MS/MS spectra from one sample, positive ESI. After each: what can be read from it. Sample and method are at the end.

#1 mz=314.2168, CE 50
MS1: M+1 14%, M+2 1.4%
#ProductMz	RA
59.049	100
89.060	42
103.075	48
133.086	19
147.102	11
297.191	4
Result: [M+NH4]+ of C13H28O7, probably hexaethylene glycol monomethyl ether, COCCOCCOCCOCCOCCOCCO. Class: Organooxygen compounds. (p = 0.77). It comes off at 0.9 min.
Peaks:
- 59.049: C3H7O+
- 89.060: C4H9O2+
- 103.075: C5H11O2+
- 133.086: C6H13O3+
- 147.102: C7H15O3+
Candidates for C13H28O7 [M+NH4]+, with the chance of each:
- hexaethylene glycol monomethyl ether, COCCOCCOCCOCCOCCOCCO, p=0.77
- none of these, p=0.23

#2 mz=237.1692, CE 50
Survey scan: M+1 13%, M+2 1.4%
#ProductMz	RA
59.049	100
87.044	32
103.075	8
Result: C11H25O5+; most likely C11H24O5 as [M+H]+. No structure assigned. Class: Organooxygen compounds. (p = 0.96). It comes off at 0.9 min.
Peaks:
- 59.049: C3H7O+
- 87.044: C4H7O2+
- 103.075: C5H11O2+

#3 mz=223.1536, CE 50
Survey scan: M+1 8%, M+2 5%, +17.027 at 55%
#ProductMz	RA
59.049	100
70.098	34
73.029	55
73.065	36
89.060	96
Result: C10H23O5+; most likely C10H22O5 as [M+H]+. No structure assigned. (p = 0.90). It comes off at 0.9 min.
Peaks:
- 59.049: C3H7O+
- 73.029: C3H5O2+
- 73.065: C4H9O+
- 89.060: C4H9O2+
Candidates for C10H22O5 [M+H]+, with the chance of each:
- COCCOCCCOCCOCCO (in silico), p=0.07
- Tetraglyme, COCCOCCOCCOCCOC, p=0.04
- none of these, p=0.89

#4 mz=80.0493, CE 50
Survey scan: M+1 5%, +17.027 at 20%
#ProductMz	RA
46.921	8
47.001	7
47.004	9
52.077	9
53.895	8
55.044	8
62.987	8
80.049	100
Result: Ion formula probably C5H6N+. Possibly formed in the source. It comes off at 0.9 min.

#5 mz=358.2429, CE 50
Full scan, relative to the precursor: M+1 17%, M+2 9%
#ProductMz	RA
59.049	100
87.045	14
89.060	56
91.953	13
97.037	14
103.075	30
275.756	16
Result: [M+NH4]+ of C15H32O8; best candidate, uncertain: COCCOCCOCCOCCOCCOCCOCCO. (p = 0.52). It comes off at 0.9 min.
Peaks:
- 59.049: C3H7O+
- 87.045: C4H7O2+
- 89.060: C4H9O2+
- 103.075: C5H11O2+
Candidates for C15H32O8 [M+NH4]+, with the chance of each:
- COCCOCCOCCOCCOCCOCCOCCO, p=0.52
- COCCOCCOCCOCOCCOCCOCCOC, p=0.09
- none of these, p=0.39

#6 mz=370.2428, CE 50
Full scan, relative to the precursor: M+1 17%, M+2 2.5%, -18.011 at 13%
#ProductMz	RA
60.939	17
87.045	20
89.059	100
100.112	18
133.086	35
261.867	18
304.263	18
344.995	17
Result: C16H36NO8+; most likely C16H32O8 as [M+NH4]+. No structure assigned. (p = 0.83). It comes off at 0.9 min.
Peaks:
- 87.045: C4H7O2+
- 89.059: C4H9O2+
- 133.086: C6H13O3+
Candidates, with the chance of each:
- 1,4,7,10,13,16,19,22-octaoxacyclotetracosane, C1COCCOCCOCCOCCOCCOCCOCCO1 as [M+NH4]+, p=0.35
- NCCOCCOCCOCCOCCOCCOCCOCCO as [M+H]+, p=0.04
- none of these, p=0.61

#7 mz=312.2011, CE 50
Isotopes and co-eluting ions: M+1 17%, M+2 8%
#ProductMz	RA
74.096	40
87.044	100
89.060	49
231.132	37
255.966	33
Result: Ion formula probably C13H30NO7+. This scan alone may not settle the call. (p = 0.78). It comes off at 0.9 min.
Peaks:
- 74.096: C4H12N+
- 87.044: C4H7O2+
- 89.060: C4H9O2+

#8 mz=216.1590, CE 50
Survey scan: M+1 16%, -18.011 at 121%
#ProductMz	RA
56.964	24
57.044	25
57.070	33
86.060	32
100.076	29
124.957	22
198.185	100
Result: Ion formula probably C11H22NO3+. It comes off at 0.9 min.

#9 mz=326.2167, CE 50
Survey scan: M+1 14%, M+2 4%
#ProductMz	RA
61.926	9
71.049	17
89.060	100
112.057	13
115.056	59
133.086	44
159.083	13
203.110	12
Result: Ion formula probably C14H32NO7+. Another ion of the same compound would help confirm this. (p = 0.88). It comes off at 0.9 min.
Peaks:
- 71.049: C4H7O+
- 89.060: C4H9O2+
- 133.086: C6H13O3+

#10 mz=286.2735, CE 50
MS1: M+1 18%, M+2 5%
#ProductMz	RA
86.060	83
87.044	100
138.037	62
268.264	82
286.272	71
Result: [M+H]+ of C17H35NO2; a weak lead is CCCCCCCCCCCCCNCCCC(=O)O or something close to it. (p = 0.62). It comes off at 0.9 min.
Peaks:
- 86.060: C4H8NO+
- 87.044: C4H7O2+
- 268.264: C17H34NO+ (H2O lost)
- 286.272: C17H36NO2+ (precursor)
Candidates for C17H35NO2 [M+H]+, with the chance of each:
- CCCCCCCCCCCCCNCCCC(=O)O, p=0.18
- 4-(11-methyldodecylamino)butanoic acid, CC(C)CCCCCCCCCCNCCCC(=O)O, p=0.05
- none of these, p=0.77

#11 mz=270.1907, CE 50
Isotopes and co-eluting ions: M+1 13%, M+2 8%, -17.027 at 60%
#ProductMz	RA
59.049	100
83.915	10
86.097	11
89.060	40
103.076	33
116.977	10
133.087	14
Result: [M+NH4]+ of C11H24O6, probably 2,5,8,11,14-Pentaoxahexadecan-16-ol, COCCOCCOCCOCCOCCO. Class: Organooxygen compounds. (p = 0.90). It comes off at 0.9 min.
Peaks:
- 59.049: C3H7O+
- 89.060: C4H9O2+
- 103.076: C5H11O2+
- 133.087: C6H13O3+
Candidates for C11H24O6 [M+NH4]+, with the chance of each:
- 2,5,8,11,14-Pentaoxahexadecan-16-ol, COCCOCCOCCOCCOCCO, p=0.90
- none of these, p=0.10

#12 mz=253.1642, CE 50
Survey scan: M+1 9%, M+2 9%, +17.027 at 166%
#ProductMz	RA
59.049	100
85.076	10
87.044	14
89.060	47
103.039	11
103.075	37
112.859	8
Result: [M+H]+ of C11H24O6, probably 2,5,8,11,14-Pentaoxahexadecan-16-ol, COCCOCCOCCOCCOCCO. Class: Organooxygen compounds. (p = 0.90). It comes off at 0.9 min.
Peaks:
- 59.049: C3H7O+
- 87.044: C4H7O2+
- 89.060: C4H9O2+
- 103.039: C4H7O3+
- 103.075: C5H11O2+
Candidates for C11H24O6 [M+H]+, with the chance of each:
- 2,5,8,11,14-Pentaoxahexadecan-16-ol, COCCOCCOCCOCCOCCO, p=0.90
- none of these, p=0.10

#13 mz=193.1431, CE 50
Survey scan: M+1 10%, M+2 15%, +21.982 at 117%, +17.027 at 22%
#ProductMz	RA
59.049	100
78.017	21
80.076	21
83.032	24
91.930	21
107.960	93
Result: Ion formula probably C9H21O4+. Some main peaks are unassigned, so the spectrum may be mixed. It comes off at 0.9 min.

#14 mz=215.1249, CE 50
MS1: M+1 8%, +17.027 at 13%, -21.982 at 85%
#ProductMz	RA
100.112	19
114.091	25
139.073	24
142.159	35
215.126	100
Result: The ion is C9H20NaO4+. Another ion of the same compound would help confirm this. It comes off at 0.9 min.

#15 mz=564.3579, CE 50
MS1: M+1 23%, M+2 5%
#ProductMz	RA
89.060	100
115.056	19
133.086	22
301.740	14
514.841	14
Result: [M+NH4]+ of C24H50O13; best candidate, uncertain: dodecaethylene glycol, OCCOCCOCCOCCOCCOCCOCCOCCOCCOCCOCCOCCO. Class: Organooxygen compounds. (p = 0.59). It comes off at 0.9 min.
Peaks:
- 89.060: C4H9O2+
- 133.086: C6H13O3+
Candidates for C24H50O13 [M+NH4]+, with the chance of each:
- dodecaethylene glycol, OCCOCCOCCOCCOCCOCCOCCOCCOCCOCCOCCOCCO, p=0.59
- none of these, p=0.41

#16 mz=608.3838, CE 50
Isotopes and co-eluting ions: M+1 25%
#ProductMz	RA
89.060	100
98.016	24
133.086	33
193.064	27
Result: [M+NH4]+ of C26H54O14; best candidate, uncertain: HO-PEG13-OH, OCCOCCOCCOCCOCCOCCOCCOCCOCCOCCOCCOCCOCCO. Class: Organooxygen compounds. (p = 0.65). It comes off at 0.9 min.
Peaks:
- 89.060: C4H9O2+
- 133.086: C6H13O3+
- 193.064: C14H9O+
Candidates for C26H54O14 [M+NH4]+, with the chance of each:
- HO-PEG13-OH, OCCOCCOCCOCCOCCOCCOCCOCCOCCOCCOCCOCCOCCO, p=0.65
- none of these, p=0.35

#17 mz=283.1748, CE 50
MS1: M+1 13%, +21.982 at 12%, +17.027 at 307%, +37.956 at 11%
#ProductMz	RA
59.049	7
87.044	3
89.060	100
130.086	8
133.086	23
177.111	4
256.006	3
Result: [M+H]+ of C12H26O7, probably Hexaethylene glycol, OCCOCCOCCOCCOCCOCCO. Class: Organooxygen compounds. (p = 0.89). It comes off at 0.9 min.
Peaks:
- 59.049: C3H7O+
- 89.060: C4H9O2+
- 133.086: C6H13O3+
Candidates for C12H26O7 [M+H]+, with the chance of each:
- Hexaethylene glycol, OCCOCCOCCOCCOCCOCCO, p=0.89
- none of these, p=0.11

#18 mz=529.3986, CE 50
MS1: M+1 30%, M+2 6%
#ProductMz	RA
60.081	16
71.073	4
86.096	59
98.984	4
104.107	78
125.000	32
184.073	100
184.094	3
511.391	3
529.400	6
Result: Unknown. It comes off at 0.9 min.

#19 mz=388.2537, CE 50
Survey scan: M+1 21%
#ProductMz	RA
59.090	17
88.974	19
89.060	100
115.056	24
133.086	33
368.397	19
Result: [M+NH4]+ of C16H34O9, probably Octaethylene glycol, OCCOCCOCCOCCOCCOCCOCCOCCO. (p = 0.75). It comes off at 0.9 min.
Peaks:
- 89.060: C4H9O2+
- 133.086: C6H13O3+
Candidates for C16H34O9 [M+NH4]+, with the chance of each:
- Octaethylene glycol, OCCOCCOCCOCCOCCOCCOCCOCCO, p=0.75
- none of these, p=0.25

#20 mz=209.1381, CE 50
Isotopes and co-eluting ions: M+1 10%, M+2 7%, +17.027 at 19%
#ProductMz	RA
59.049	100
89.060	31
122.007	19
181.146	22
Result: [M+H]+ of C9H20O5; best candidate, uncertain: COCCOCCOCCOCCO. Class: Organooxygen compounds. (p = 0.54). It comes off at 0.9 min.
Peaks:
- 59.049: C3H7O+
- 89.060: C4H9O2+
Candidates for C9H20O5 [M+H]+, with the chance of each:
- COCCOCCOCCOCCO, p=0.54
- none of these, p=0.46

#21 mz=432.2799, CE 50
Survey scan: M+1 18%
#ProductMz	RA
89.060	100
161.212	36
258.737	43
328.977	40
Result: The ion is C18H42NO10+. This scan alone may not settle the call. Some main peaks are unassigned, so the spectrum may be mixed. It comes off at 0.9 min.

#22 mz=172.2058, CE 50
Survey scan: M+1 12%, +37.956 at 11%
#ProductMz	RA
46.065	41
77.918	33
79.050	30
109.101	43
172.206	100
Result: Ion formula probably C11H26N+. It comes off at 0.9 min.

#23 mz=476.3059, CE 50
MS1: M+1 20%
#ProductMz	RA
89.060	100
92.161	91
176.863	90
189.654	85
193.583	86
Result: The ion is C20H46NO11+. This scan alone may not settle the call. Some main peaks are unassigned, so the spectrum may be mixed. It comes off at 0.9 min.

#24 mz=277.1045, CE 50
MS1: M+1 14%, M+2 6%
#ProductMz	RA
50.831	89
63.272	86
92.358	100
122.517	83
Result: The ion is C10H22KO6+. Another ion of the same compound would help confirm this. Some main peaks are unassigned, so the spectrum may be mixed. It comes off at 0.9 min.

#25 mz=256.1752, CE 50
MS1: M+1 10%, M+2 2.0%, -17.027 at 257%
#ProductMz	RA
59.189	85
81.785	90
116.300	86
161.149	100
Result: The ion is C10H26NO6+. Another ion of the same compound would help confirm this. Some main peaks are unassigned, so the spectrum may be mixed. It comes off at 0.9 min.

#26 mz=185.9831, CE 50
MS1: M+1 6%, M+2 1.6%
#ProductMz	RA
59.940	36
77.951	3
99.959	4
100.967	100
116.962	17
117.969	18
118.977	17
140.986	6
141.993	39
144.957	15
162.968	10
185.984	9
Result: Reads as inorganic or metal-containing ion. (p = 0.80). It comes off at 1.0 min.

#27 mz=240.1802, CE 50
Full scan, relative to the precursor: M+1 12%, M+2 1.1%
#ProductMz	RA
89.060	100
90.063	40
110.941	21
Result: Ion formula probably C10H26NO5+. This scan alone may not settle the call. (p = 0.81). It comes off at 1.0 min.
Peaks:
- 89.060: C4H9O2+

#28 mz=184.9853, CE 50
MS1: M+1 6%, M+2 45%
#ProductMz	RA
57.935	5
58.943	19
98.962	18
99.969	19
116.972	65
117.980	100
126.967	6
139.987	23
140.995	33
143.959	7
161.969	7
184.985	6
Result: Reads as inorganic or metal-containing ion. (p = 0.80). It comes off at 1.0 min.

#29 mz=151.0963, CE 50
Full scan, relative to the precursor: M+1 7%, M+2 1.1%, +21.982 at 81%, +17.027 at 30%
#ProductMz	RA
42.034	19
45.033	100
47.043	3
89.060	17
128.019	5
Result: [M+H]+ of C6H14O4; best candidate, uncertain: Triethylene glycol, OCCOCCOCCO. Class: Organooxygen compounds. (p = 0.55). It comes off at 1.0 min.
Peaks:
- 45.033: C2H5O+
- 89.060: C4H9O2+ (C2H6O2 lost)
Candidates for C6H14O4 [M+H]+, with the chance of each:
- Triethylene glycol, OCCOCCOCCO, p=0.55
- none of these, p=0.45

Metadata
MS platform: Thermo Orbitrap Exploris 240
Run type: blank
Project: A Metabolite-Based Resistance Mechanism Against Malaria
